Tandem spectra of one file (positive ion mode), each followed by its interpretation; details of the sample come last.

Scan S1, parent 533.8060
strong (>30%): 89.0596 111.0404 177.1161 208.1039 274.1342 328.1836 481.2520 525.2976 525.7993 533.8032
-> Low-mass fragments fit 89.0596 C4H9O2+. Possible markers: 89.0596 (polyethylene glycol unit). It comes off at 3.3 min.

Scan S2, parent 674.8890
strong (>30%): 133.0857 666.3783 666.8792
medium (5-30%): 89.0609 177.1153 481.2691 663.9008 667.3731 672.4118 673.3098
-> Low-mass fragments fit 89.0609 C4H9O2+. Possible markers: 89.0609 (polyethylene glycol unit). It comes off at 3.3 min.

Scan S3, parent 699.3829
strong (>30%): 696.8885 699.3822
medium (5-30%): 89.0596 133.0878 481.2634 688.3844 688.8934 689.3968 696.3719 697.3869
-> Low-mass fragments fit 89.0596 C4H9O2+. Possible markers: 89.0596 (polyethylene glycol unit). It comes off at 3.3 min.

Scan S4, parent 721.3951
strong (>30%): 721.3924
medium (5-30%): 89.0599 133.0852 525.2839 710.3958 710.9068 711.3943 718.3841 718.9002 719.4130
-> Low-mass fragments fit 89.0599 C4H9O2+. Possible markers: 89.0599 (polyethylene glycol unit). It comes off at 3.4 min.

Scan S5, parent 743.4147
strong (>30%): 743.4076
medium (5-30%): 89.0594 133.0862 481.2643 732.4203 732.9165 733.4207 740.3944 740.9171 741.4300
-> Low-mass fragments fit 89.0594 C4H9O2+. Possible markers: 89.0594 (polyethylene glycol unit). It comes off at 3.4 min.

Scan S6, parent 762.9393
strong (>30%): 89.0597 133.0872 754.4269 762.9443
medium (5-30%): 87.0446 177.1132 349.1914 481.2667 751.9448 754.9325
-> Low-mass fragments fit 89.0597 C4H9O2+, 87.0446 C4H7O2+. Possible markers: 89.0597 (polyethylene glycol unit). It comes off at 3.4 min.

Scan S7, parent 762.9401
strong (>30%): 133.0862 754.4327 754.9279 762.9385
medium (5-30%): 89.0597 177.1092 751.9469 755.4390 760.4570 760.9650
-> Low-mass fragments fit 89.0597 C4H9O2+. Possible markers: 89.0597 (polyethylene glycol unit). It comes off at 3.4 min.

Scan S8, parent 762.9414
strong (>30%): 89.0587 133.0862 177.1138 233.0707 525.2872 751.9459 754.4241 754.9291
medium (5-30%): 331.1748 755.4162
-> Low-mass fragments fit 89.0587 C4H9O2+. Possible markers: 89.0587 (polyethylene glycol unit). It comes off at 3.5 min.

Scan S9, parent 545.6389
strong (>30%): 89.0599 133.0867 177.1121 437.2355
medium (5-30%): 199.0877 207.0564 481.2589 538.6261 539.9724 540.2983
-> Low-mass fragments fit 133.0867 C6H13O3+, 89.0599 C4H9O2+. Possible markers: 133.0867 (polyethylene glycol unit), 89.0599 (polyethylene glycol unit). It comes off at 3.5 min.

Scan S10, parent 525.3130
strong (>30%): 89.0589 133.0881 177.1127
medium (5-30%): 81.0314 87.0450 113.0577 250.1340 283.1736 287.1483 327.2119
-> Low-mass fragments fit 89.0589 C4H9O2+, 87.0450 C4H7O2+. Possible markers: 89.0589 (polyethylene glycol unit). It comes off at 3.5 min.

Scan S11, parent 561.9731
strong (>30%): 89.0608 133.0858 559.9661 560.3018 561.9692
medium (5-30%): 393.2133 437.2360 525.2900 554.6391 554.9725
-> Low-mass fragments fit 89.0608 C4H9O2+. Possible markers: 89.0608 (polyethylene glycol unit). It comes off at 3.5 min.

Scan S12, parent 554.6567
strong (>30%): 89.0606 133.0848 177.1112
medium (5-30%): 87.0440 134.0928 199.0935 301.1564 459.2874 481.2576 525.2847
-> Low-mass fragments fit 89.0606 C4H9O2+, 87.0440 C4H7O2+. Possible markers: 89.0606 (polyethylene glycol unit). It comes off at 3.5 min.

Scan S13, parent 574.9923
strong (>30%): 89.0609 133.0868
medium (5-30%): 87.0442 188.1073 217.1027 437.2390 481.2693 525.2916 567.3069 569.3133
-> Low-mass fragments fit 89.0609 C4H9O2+, 87.0442 C4H7O2+. Possible markers: 89.0609 (polyethylene glycol unit). It comes off at 3.5 min.

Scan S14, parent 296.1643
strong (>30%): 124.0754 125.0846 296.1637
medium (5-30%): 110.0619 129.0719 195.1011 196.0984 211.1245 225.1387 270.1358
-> Ion formula probably C19H22NO2+. It comes off at 3.6 min.

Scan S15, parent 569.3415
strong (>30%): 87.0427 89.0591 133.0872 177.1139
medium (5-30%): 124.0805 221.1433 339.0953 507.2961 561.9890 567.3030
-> Low-mass fragments fit 89.0591 C4H9O2+. Possible markers: 89.0591 (polyethylene glycol unit). It comes off at 3.6 min.

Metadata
Species: Homo sapiens
Mass spectrometer: impact
Time: day 18
Material: feces
Clinical group: healthy
Method: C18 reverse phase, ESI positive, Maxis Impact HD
Extract: ethanol-water (9:1)
Title: Malawi Legume Study
Tags: Stool, metabolomics
